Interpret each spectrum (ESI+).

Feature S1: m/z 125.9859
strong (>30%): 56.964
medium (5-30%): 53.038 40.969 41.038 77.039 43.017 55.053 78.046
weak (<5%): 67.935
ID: Reads as inorganic or metal-containing ion. This scan alone may not settle the call. Confidence 0.78. Observed at 62 s.

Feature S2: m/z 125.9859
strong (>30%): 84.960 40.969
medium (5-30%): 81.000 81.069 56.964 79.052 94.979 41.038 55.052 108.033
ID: Reads as inorganic or metal-containing ion. Confidence 0.80. Observed at 62 s.

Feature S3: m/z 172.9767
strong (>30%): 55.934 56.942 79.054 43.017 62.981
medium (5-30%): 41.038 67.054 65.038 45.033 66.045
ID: Reads as iron adduct ion (FeC4H7NO3+). Confidence 0.83. Observed at 63 s.

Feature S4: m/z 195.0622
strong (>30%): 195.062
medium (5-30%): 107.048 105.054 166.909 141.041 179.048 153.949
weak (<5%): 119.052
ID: Composition C8H12NaO4+; not identified further. Another ion of the same compound would help confirm this. Observed at 63 s.

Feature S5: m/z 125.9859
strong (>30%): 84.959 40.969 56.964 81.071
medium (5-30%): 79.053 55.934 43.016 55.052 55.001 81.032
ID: Reads as inorganic or metal-containing ion. Confidence 0.80. Observed at 64 s.

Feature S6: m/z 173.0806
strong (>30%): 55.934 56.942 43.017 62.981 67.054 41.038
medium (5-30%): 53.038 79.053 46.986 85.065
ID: Likely formula C8H12O4 ([M+H]+, ion C8H13O4+). Much of the strong signal is not assigned to this ion. Observed at 63 s.

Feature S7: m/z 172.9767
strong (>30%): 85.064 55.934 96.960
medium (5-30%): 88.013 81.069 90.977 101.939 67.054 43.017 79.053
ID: Reads as iron adduct ion (FeC4H7NO3+). Confidence 0.93. Observed at 63 s.

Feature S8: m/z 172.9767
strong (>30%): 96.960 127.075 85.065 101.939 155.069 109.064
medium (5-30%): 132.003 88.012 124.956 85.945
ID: Reads as iron adduct ion (FeC4H7NO3+). Confidence 0.93. Observed at 63 s.

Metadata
Species: Penicillium atrosanguineum
Instrument: 6545 Q-TOF LC/MS
This injection: strain: 34669; time: 11 days; medium: MEA-OX; extract: methanol 1:1; genotype: wild type
Dataset: Phoenicin switch: Penicillium atrosanguineum on various growth media dataset 2
